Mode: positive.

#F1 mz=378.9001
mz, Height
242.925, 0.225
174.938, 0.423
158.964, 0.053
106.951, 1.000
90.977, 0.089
Reads as inorganic or metal-containing ion. tR 1.1 min.

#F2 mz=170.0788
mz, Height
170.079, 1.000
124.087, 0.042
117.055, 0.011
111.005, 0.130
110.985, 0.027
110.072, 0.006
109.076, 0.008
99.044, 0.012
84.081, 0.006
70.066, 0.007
Main product ions: 111.005 C3H4NaO3+, 99.044 C5H7O2+. Tentative composition C6H13NNaO3+. tR 1.1 min.
Possible structures for C6H13NO3 [M+Na]+ (probability): [(2R)-2-carboxy-2-hydroxyethyl]-trimethylazanium, C[N+](C)(C)CC(O)C(=O)[O-] (in silico): 11%; something else: 89%

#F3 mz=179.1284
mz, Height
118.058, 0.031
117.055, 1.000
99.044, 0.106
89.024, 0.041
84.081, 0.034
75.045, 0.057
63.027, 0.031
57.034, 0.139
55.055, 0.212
Assigned ions: 117.055 C5H9O3+, 57.034 C3H5O+, 55.055 C4H7+. Likely formula C8H18O4 ([M+H]+, ion C8H19O4+). tR 1.1 min.

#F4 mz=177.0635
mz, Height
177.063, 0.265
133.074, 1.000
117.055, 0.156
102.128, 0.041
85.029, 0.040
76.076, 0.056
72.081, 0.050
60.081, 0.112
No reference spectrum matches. Formula candidates: C7H10N2NaO2+, score 0.10. Losses from the precursor: CO2 to 133.074. Low-mass fragments fit 117.055 C5H9O3+. tR 1.1 min.

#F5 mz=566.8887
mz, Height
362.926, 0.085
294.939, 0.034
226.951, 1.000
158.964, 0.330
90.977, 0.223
Reads as inorganic or metal-containing ion. tR 1.1 min.

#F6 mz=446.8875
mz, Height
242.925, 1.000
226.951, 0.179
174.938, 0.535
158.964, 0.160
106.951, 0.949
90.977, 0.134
Reads as inorganic or metal-containing ion. tR 1.1 min.

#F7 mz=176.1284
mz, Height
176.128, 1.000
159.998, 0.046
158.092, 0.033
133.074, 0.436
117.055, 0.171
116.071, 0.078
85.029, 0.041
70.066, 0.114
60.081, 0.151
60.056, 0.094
Peaks explained: 117.055 C5H9O3+, 116.071 C5H10NO2+, 85.029 C4H5O2+, 70.066 C4H8N+, 60.081 C3H10N+. Likely formula C8H17NO3 ([M+H]+, ion C8H18NO3+). tR 1.1 min.

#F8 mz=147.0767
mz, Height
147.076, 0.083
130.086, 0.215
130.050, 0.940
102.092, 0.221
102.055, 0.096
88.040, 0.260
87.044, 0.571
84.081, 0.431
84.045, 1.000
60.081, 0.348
Peaks explained: 130.050 C5H8NO3+, 102.055 C4H8NO2+, 88.040 C3H6NO2+, 87.044 C4H7O2+, 84.045 C4H6NO+, 60.081 C3H10N+. [M+H]+ of C5H10N2O3, probably Glutamine, NC(=O)CCC(N)C(=O)O. Class: Carboxylic acids and derivatives. tR 1.1 min.
Possible structures for C5H10N2O3 [M+H]+ (probability): Glutamine, NC(=O)CCC(N)C(=O)O: 85%; something else: 15%

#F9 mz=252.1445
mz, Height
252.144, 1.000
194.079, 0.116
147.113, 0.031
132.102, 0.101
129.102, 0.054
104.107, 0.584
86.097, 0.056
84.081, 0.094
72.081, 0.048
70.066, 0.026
Likely formula C10H22NO6 ([M]+, ion C10H22NO6+). A better scan would help confirm this. tR 1.1 min.
Possible structures for C10H22NO6 [M]+ (probability): C[N+](C)(C)CCOC(=O)C(O)C(O)C(O)CO (in silico): 14%; something else: 86%

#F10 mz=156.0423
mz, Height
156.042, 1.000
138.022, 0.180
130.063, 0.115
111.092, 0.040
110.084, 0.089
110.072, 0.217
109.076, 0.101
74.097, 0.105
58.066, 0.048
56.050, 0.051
Tentative composition C3H11NO4P+. This spectrum alone may not be enough to confirm it. tR 1.2 min.

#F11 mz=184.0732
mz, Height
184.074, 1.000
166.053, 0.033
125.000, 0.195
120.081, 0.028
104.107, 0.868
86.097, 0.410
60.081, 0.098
[M]+ of C5H15NO4P, probably Phosphocholine, C[N+](C)(C)CCOP(=O)([O-])O. A better scan would help confirm this. tR 1.2 min.
Possible structures for C5H14NO4P [M]+ (probability): Phosphocholine, C[N+](C)(C)CCOP(=O)([O-])O: 88%; something else: 12%

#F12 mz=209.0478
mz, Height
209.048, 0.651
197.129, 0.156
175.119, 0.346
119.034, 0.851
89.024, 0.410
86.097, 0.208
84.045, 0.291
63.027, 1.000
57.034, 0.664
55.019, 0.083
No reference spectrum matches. No confident formula. Low-mass fragments fit 119.034 C4H7O4+, 89.024 C3H5O3+, 57.034 C3H5O+. tR 1.2 min.

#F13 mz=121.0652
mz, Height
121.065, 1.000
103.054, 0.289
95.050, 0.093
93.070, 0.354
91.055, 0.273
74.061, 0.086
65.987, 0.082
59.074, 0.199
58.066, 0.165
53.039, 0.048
The ion is C8H9O+. A better scan would help confirm this. tR 1.2 min.

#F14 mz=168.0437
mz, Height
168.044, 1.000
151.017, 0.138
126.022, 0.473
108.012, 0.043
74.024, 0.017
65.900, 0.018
Fragments: 151.017 C3H7N2O3S+, 126.022 C2H8NO3S+, 108.012 C2H6NO2S+. [M+H]+ of C3H9N3O3S, probably 2-carbamimidamidoethanesulfonic acid, N=C(N)NCCS(=O)(=O)O. Class: Organic sulfonic acids and derivatives. tR 1.2 min.
Possible structures for C3H9N3O3S [M+H]+ (probability): 2-carbamimidamidoethanesulfonic acid, N=C(N)NCCS(=O)(=O)O: 71%; something else: 29%

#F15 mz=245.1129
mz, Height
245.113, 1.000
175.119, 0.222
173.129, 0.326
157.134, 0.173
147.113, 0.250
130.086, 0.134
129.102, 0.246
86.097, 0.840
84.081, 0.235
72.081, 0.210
Tentative composition C10H17N2O5+. This spectrum alone may not be enough to confirm it. tR 1.2 min.
Possible structures for C10H16N2O5 [M+H]+ (probability): Prolylglutamic acid, O=C(O)CCC(NC(=O)C1CCCN1)C(=O)O: 28%; something else: 72%

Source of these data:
Sample origin: Pavona decussata
Mass spectrometer: ThermoTM Q-ExactiveTM mass spectrometer
Preparation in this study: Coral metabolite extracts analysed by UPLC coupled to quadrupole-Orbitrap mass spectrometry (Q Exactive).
Material: coral
Data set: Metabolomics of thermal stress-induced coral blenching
